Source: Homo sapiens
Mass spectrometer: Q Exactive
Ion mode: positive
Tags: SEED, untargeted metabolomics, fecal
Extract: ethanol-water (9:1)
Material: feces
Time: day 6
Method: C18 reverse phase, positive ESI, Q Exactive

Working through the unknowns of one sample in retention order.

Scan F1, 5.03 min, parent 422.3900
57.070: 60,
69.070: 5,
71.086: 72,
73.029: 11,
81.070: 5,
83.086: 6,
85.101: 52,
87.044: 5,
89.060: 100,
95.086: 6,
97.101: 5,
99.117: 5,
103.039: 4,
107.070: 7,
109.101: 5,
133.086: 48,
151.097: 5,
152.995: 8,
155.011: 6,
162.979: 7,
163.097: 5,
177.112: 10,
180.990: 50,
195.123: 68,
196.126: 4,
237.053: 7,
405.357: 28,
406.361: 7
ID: Fragments with one fitting formula: 109.101 C8H13+, 107.070 C4H11O3+, 95.086 C7H11+, 89.060 C4H9O2+, 87.044 C4H7O2+, 85.101 C6H13+, 83.086 C6H11+, 81.070 C6H9+, 73.029 C3H5O2+, 71.086 C5H11+, 57.070 C4H9+.

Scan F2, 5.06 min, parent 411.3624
57.070: 13 <C4H9+>,
69.070: 5 <C5H9+>,
71.086: 12 <C5H11+>,
81.070: 28 <C6H9+>,
83.086: 3 <C6H11+>,
85.101: 10 <C6H13+>,
89.060: 8,
93.070: 5 <C7H9+>,
95.086: 8 <C7H11+>,
97.101: 3 <C7H13+>,
107.049: 5 <C7H7O+>,
107.086: 4 <C8H11+>,
109.101: 5 <C8H13+>,
121.065: 13 <C8H9O+>,
121.101: 3 <C9H13+>,
123.117: 3 <C9H15+>,
133.086: 4,
135.117: 3 <C10H15+>,
147.117: 3 <C11H15+>,
155.010: 5,
157.101: 6 <C12H13+>,
159.117: 2 <C12H15+>,
161.133: 4 <C12H17+>,
163.148: 2 <C12H19+>,
165.091: 10,
227.128: 19,
393.352: 4 <C29H45+ loss of H2O>,
411.362: 100 <C29H47O+ precursor>
ID: Best ion formula, uncertain: C29H47O+. Estimated probability 0.54.
Ranked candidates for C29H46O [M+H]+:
Stigmasta-3,5-dien-7-one, CCC(CCC(C)C1CCC2C3C(=O)C=C4C=CCCC4(C)C3CCC12C)C(C)C (34%)
CCC(CCC(C)C1CCC2C3=CC=C4CC(O)C=CC4(C)C3CCC21C)C(C)C (4%)
not listed (62%)

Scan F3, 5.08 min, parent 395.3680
57.070: 56 <C4H9+>,
69.070: 35 <C5H9+>,
71.086: 66 <C5H11+>,
81.070: 97 <C6H9+>,
83.086: 27 <C6H11+>,
85.101: 48 <C6H13+>,
89.060: 59,
93.070: 22 <C7H9+>,
95.086: 57 <C7H11+>,
97.101: 29 <C7H13+>,
105.070: 25 <C8H9+>,
107.086: 24 <C8H11+>,
109.101: 32 <C8H13+>,
111.117: 22 <C8H15+>,
119.085: 20 <C9H11+>,
121.101: 18 <C9H13+>,
123.117: 19 <C9H15+>,
131.085: 19 <C10H11+>,
133.086: 25,
133.101: 53 <C10H13+>,
145.101: 69 <C11H13+>,
147.117: 39 <C11H15+>,
157.101: 18 <C12H13+>,
159.117: 81 <C12H15+>,
161.133: 19 <C12H17+>,
173.133: 22 <C13H17+>,
195.123: 34,
395.367: 100 <C29H47+ precursor>
ID: Likely formula C29H50O2 ([M+H-2H2O]+, ion C29H47+). Estimated probability 0.86.

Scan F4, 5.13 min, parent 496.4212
57.070: 27 <C4H9+>,
59.050: 6 <C3H7O+>,
69.070: 4 <C5H9+>,
71.086: 31 <C5H11+>,
73.065: 6 <C4H9O+>,
81.070: 5 <C6H9+>,
83.086: 6 <C6H11+>,
85.101: 20 <C6H13+>,
89.060: 100,
95.086: 5 <C7H11+>,
97.101: 7 <C7H13+>,
103.075: 7 <C5H11O2+>,
109.101: 4,
111.117: 3,
133.086: 47,
155.010: 4,
177.112: 14,
277.215: 4,
283.175: 11 <C12H27O7+>,
285.279: 5,
443.352: 11,
444.356: 4,
461.361: 4,
479.394: 11 <C26H55O7+ loss of NH3>,
480.394: 3
ID: Tentatively 3,6,9,12,15,18-Hexaoxadotriacontan-1-ol, CCCCCCCCCCCCCCOCCOCCOCCOCCOCCOCCO or a related isomer (C26H54O7, [M+NH4]+). Class: Organooxygen compounds. Estimated probability 0.56.
Ranked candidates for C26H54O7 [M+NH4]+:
3,6,9,12,15,18-Hexaoxadotriacontan-1-ol, CCCCCCCCCCCCCCOCCOCCOCCOCCOCCOCCO (56%)
not listed (44%)

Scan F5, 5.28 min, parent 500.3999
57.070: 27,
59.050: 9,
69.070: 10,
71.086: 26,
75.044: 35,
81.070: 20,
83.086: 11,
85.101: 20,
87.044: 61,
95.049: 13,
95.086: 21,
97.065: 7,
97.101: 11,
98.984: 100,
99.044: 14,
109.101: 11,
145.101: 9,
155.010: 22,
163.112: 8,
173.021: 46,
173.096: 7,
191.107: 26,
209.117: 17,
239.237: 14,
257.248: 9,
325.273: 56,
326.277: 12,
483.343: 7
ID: Fragments with one fitting formula: 145.101 C11H13+, 109.101 C8H13+, 97.101 C7H13+, 95.086 C7H11+, 87.044 C4H7O2+, 85.101 C6H13+, 83.086 C6H11+, 81.070 C6H9+, 75.044 C3H7O2+, 71.086 C5H11+, 69.070 C5H9+, 59.050 C3H7O+, 57.070 C4H9+.

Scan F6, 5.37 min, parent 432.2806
57.070: 4 <C4H9+>,
69.070: 4 <C5H9+>,
71.086: 4,
81.070: 6 <C6H9+>,
83.086: 4,
87.044: 5 <C4H7O2+>,
89.060: 100 <C4H9O2+ (*CCOCCO)>,
90.063: 4,
95.086: 5 <C7H11+>,
97.101: 4,
107.086: 3,
109.101: 3,
119.086: 6 <C9H11+>,
133.086: 61 <C6H13O3+ (*CCOCCOCCO)>,
134.089: 4,
177.112: 15 <C8H17O4+ (*CCOCCOCCOCCO)>,
309.278: 52,
310.282: 10,
415.254: 12 <C18H39O10+ loss of NH3>
ID: Likely Nonaethylene glycol, OCCOCCOCCOCCOCCOCCOCCOCCOCCO (C18H38O10, [M+NH4]+). Class: Organooxygen compounds. Estimated probability 0.82.
Ranked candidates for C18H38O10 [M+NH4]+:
Nonaethylene glycol, OCCOCCOCCOCCOCCOCCOCCOCCOCCO (82%)
not listed (18%)

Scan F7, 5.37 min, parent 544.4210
55.055: 11 <C4H7+>,
57.070: 9 <C4H9+>,
67.055: 12 <C5H7+>,
69.070: 15 <C5H9+>,
71.086: 8 <C5H11+>,
81.070: 23 <C6H9+>,
83.086: 22 <C6H11+>,
93.070: 10 <C7H9+>,
95.049: 16 <C6H7O+>,
95.086: 20 <C7H11+>,
97.101: 43 <C7H13+>,
99.044: 10 <C5H7O2+>,
107.086: 15 <C8H11+>,
109.065: 8 <C7H9O+>,
109.101: 13 <C8H13+>,
121.101: 10 <C9H13+>,
125.096: 51 <C8H13O+>,
171.102: 10 <C9H15O3+>,
189.112: 48 <C9H17O4+>,
198.975: 11,
207.102: 19 <C12H15O3+>,
227.128: 100 <C12H19O4+>,
228.131: 12,
245.138: 65 <C12H21O5+>,
339.290: 53 <C21H39O3+>,
340.292: 12,
509.383: 40 <C30H53O6+ loss of H2O + NH3>,
510.388: 16
ID: Best ion formula, uncertain: C30H58NO7+.

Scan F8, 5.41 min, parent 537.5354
104.107: 9 <C5H14NO+>,
281.295: 30 <C18H37N2+>,
282.278: 100 <C18H36NO+>,
283.282: 18,
299.305: 23 <C18H39N2O+>,
300.309: 5,
537.536: 5 <C34H69N2O2+ precursor>
ID: Tentatively N-[2-(hexadecanoylamino)ethyl]hexadecanamide, CCCCCCCCCCCCCCCC(=O)NCCNC(=O)CCCCCCCCCCCCCCC or a related isomer (C34H68N2O2, [M+H]+). Class: Fatty Acyls. Estimated probability 0.67.
Ranked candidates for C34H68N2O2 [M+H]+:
N-[2-(hexadecanoylamino)ethyl]hexadecanamide, CCCCCCCCCCCCCCCC(=O)NCCNC(=O)CCCCCCCCCCCCCCC (67%)
not listed (33%)

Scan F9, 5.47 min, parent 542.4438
57.070: 13 <C4H9+>,
59.061: 16,
60.045: 97,
69.070: 12 <C5H9+>,
71.086: 13 <C5H11+>,
80.050: 10,
81.034: 15 <C5H5O+>,
81.070: 10 <C6H9+>,
83.086: 9 <C6H11+>,
89.060: 11,
95.049: 19 <C6H7O+>,
95.086: 14 <C7H11+>,
97.065: 21 <C6H9O+>,
98.060: 12,
99.044: 12 <C5H7O2+>,
112.076: 10,
128.071: 15,
133.086: 9,
138.091: 10,
140.071: 89,
141.055: 16 <C7H9O3+>,
149.060: 19 <C9H9O2+>,
158.081: 100 <C7H12NO3+>,
159.084: 8,
176.092: 36 <C7H14NO4+>,
524.430: 24 <C31H58NO5+ loss of H2O>,
525.432: 9,
542.442: 80 <C31H60NO6+ precursor>
ID: Best ion formula, uncertain: C31H60NO6+. This spectrum alone may not be enough to confirm it. Estimated probability 0.59.

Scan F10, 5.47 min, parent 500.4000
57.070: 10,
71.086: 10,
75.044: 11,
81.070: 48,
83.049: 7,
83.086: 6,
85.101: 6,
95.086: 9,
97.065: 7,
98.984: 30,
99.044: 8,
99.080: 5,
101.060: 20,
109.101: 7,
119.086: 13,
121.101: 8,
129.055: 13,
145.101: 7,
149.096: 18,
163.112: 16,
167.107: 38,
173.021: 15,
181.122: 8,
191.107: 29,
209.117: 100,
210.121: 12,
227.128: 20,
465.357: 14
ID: Fragments with one fitting formula: 145.101 C11H13+, 121.101 C9H13+, 119.086 C9H11+, 109.101 C8H13+, 95.086 C7H11+, 85.101 C6H13+, 83.086 C6H11+, 81.070 C6H9+, 75.044 C3H7O2+, 71.086 C5H11+, 57.070 C4H9+.

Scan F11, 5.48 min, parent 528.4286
57.070: 49 <C4H9+>,
71.086: 51 <C5H11+>,
81.070: 73 <C6H9+>,
83.086: 43 <C6H11+>,
85.101: 39 <C6H13+>,
87.044: 62 <C4H7O2+>,
93.070: 44 <C7H9+>,
95.049: 67 <C6H7O+>,
95.086: 100 <C7H11+>,
97.065: 56 <C6H9O+>,
99.044: 68 <C5H7O2+>,
107.086: 32 <C8H11+>,
109.065: 48 <C7H9O+>,
109.101: 47 <C8H13+>,
111.081: 38 <C7H11O+>,
121.101: 31 <C9H13+>,
125.060: 43 <C7H9O2+>,
125.096: 34 <C8H13O+>,
131.086: 32 <C10H11+>,
145.101: 32 <C11H13+>,
149.096: 28 <C10H13O+>,
159.117: 37 <C12H15+>,
163.112: 31 <C11H15O+>,
167.107: 49 <C10H15O2+>,
191.107: 72 <C12H15O2+>,
209.117: 39 <C12H17O3+>,
219.139: 32 <C14H19O2+>,
353.305: 37 <C22H41O3+>
ID: Best ion formula, uncertain: C30H58NO6+. Estimated probability 0.75.

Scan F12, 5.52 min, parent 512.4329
57.070: 11 <C4H9+>,
60.045: 84,
69.070: 10 <C5H9+>,
81.070: 19 <C6H9+>,
82.065: 15,
83.086: 11 <C6H11+>,
89.060: 9,
93.070: 16 <C7H9+>,
94.065: 14,
95.049: 21 <C6H7O+>,
95.086: 18 <C7H11+>,
110.097: 12,
111.081: 10 <C7H11O+>,
120.081: 9,
121.065: 11 <C8H9O+>,
126.091: 24,
138.091: 98,
139.075: 14 <C8H11O2+>,
142.086: 9,
154.086: 37 <C8H12NO2+>,
156.102: 57 <C8H14NO2+>,
174.113: 20 <C8H16NO3+>,
189.163: 10 <C14H21+>,
191.179: 10 <C14H23+>,
203.179: 18 <C15H23+>,
494.421: 33 <C30H56NO4+ loss of H2O>,
495.422: 13,
512.431: 100 <C30H58NO5+ precursor>
ID: Best ion formula, uncertain: C30H58NO5+. A better scan would help confirm this. Estimated probability 0.53.

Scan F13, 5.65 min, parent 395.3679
57.070: 44 <C4H9+>,
67.055: 16 <C5H7+>,
69.070: 34 <C5H9+>,
71.086: 42 <C5H11+>,
81.070: 85 <C6H9+>,
83.086: 29 <C6H11+>,
85.101: 32 <C6H13+>,
89.060: 20,
93.070: 17 <C7H9+>,
95.086: 41 <C7H11+>,
97.101: 25 <C7H13+>,
105.070: 19 <C8H9+>,
107.086: 19 <C8H11+>,
109.101: 27 <C8H13+>,
111.117: 14 <C8H15+>,
121.101: 17 <C9H13+>,
123.117: 13 <C9H15+>,
131.086: 19 <C10H11+>,
133.101: 36 <C10H13+>,
135.117: 17 <C10H15+>,
145.101: 66 <C11H13+>,
147.117: 47 <C11H15+>,
157.102: 13 <C12H13+>,
159.117: 60 <C12H15+>,
161.132: 17 <C12H17+>,
173.132: 23 <C13H17+>,
195.123: 16,
395.368: 100 <C29H47+ precursor>
ID: Likely formula C29H50O2 ([M+H-2H2O]+, ion C29H47+). Estimated probability 0.86.

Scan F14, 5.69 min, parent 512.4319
57.070: 15 <C4H9+>,
81.070: 54 <C6H9+>,
85.065: 15 <C5H9O+>,
93.070: 13 <C7H9+>,
95.086: 20 <C7H11+>,
97.065: 16 <C6H9O+>,
99.044: 57 <C5H7O2+>,
101.060: 22 <C5H9O2+>,
107.086: 13 <C8H11+>,
109.065: 39 <C7H9O+>,
109.101: 16 <C8H13+>,
111.044: 16 <C6H7O2+>,
119.086: 17 <C9H11+>,
121.101: 15 <C9H13+>,
133.101: 16 <C10H13+>,
139.075: 19 <C8H11O2+>,
145.101: 33 <C11H13+>,
147.080: 14 <C10H11O+>,
151.076: 100 <C9H11O2+>,
163.112: 67 <C11H15O+>,
175.076: 33 <C11H11O2+>,
181.086: 15 <C10H13O3+>,
193.086: 42 <C11H13O3+>,
195.138: 21 <C12H19O2+>,
211.096: 26 <C11H15O4+>,
211.133: 13 <C12H19O3+>,
221.154: 23 <C14H21O2+>,
477.355: 13
ID: Likely formula C30H54O5 ([M+NH4]+, ion C30H58NO5+). A better scan would help confirm this. Estimated probability 0.71.

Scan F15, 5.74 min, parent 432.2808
87.044: 6 <C4H7O2+>,
89.060: 100 <C4H9O2+ (*CCOCCO)>,
90.063: 4,
119.086: 13 <C9H11+>,
133.086: 62 <C6H13O3+ (*CCOCCOCCO)>,
134.089: 4,
135.080: 5 <C9H11O+>,
159.117: 4,
177.112: 17 <C8H17O4+ (*CCOCCOCCOCCO)>,
177.128: 9 <C12H17O+>,
195.138: 7 <C12H19O2+>,
221.138: 3,
415.254: 14 <C18H39O10+ loss of NH3>,
416.256: 3
ID: Likely Nonaethylene glycol, OCCOCCOCCOCCOCCOCCOCCOCCOCCO (C18H38O10, [M+NH4]+). Class: Organooxygen compounds. Estimated probability 0.86.
Ranked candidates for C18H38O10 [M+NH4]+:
Nonaethylene glycol, OCCOCCOCCOCCOCCOCCOCCOCCOCCO (86%)
not listed (14%)

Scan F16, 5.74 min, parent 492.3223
57.070: 11 <C4H9+>,
60.995: 4,
71.086: 7 <C5H11+>,
81.070: 10 <C6H9+>,
99.083: 4,
121.101: 5 <C9H13+>,
123.081: 6 <C8H11O+>,
143.107: 29,
149.096: 20 <C10H13O+>,
163.112: 8 <C11H15O+>,
189.090: 7,
191.107: 10,
200.152: 5,
209.118: 37,
218.753: 5,
234.732: 5,
235.130: 22,
245.256: 4,
251.047: 50 <C12H12O4P+>,
307.109: 67 <C16H20O4P+>,
308.114: 8,
363.172: 100 <C20H28O4P+>,
364.175: 27,
419.234: 44 <C24H36O4P+ loss of C4H11N>,
420.236: 7,
422.279: 6 <C24H41NO3P+ loss of C4H6O>,
475.302: 9
ID: [M+NH4]+ of C28H43O4P; best candidate, uncertain: bis(2,4-ditert-butylphenyl) hydrogen phosphate, CC(C)(C)c1ccc(OP(=O)(O)Oc2ccc(C(C)(C)C)cc2C(C)(C)C)c(C(C)(C)C)c1. Class: Organic phosphoric acids and derivatives. Estimated probability 0.60.
Ranked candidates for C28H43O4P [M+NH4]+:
bis(2,4-ditert-butylphenyl) hydrogen phosphate, CC(C)(C)c1ccc(OP(=O)(O)Oc2ccc(C(C)(C)C)cc2C(C)(C)C)c(C(C)(C)C)c1 (60%)
bis(2,6-ditert-butylphenyl) hydrogen phosphate, CC(C)(C)c1cccc(C(C)(C)C)c1OP(=O)(O)Oc1c(C(C)(C)C)cccc1C(C)(C)C (4%)
bis(3,5-ditert-butylphenyl) hydrogen phosphate, CC(C)(C)c1cc(OP(=O)(O)Oc2cc(C(C)(C)C)cc(C(C)(C)C)c2)cc(C(C)(C)C)c1 (3%)
not listed (33%)

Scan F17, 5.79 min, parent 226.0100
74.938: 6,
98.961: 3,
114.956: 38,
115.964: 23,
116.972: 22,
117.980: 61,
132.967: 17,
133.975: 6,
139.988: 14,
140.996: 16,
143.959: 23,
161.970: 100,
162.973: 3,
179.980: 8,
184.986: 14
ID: Reads as inorganic or metal-containing ion. Estimated probability 0.80.

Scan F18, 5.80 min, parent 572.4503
57.070: 33 <C4H9+>,
60.045: 37,
69.070: 25 <C5H9+>,
71.086: 37 <C5H11+>,
81.070: 73 <C6H9+>,
83.086: 29 <C6H11+>,
95.049: 83 <C6H7O+>,
95.086: 58 <C7H11+>,
97.065: 41 <C6H9O+>,
97.101: 25 <C7H13+>,
99.044: 51 <C5H7O2+>,
109.065: 41 <C7H9O+>,
109.101: 31 <C8H13+>,
111.081: 22 <C7H11O+>,
119.086: 21 <C9H11+>,
123.080: 26 <C8H11O+>,
127.075: 25 <C7H11O2+>,
133.101: 21 <C10H13+>,
137.096: 28 <C9H13O+>,
155.070: 27 <C8H11O3+>,
161.096: 28 <C11H13O+>,
165.091: 41 <C10H13O2+>,
179.107: 29 <C11H15O2+>,
189.091: 23 <C12H13O2+>,
195.102: 23 <C11H15O3+>,
207.102: 100 <C12H15O3+>,
225.112: 70 <C12H17O4+>,
537.414: 39 <C32H57O6+ loss of H2O + NH3>
ID: Best ion formula, uncertain: C32H62NO7+. Estimated probability 0.78.

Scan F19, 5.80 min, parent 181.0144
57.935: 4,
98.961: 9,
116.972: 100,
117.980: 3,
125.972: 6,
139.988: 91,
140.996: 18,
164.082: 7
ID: Reads as inorganic or metal-containing ion. Estimated probability 0.80.
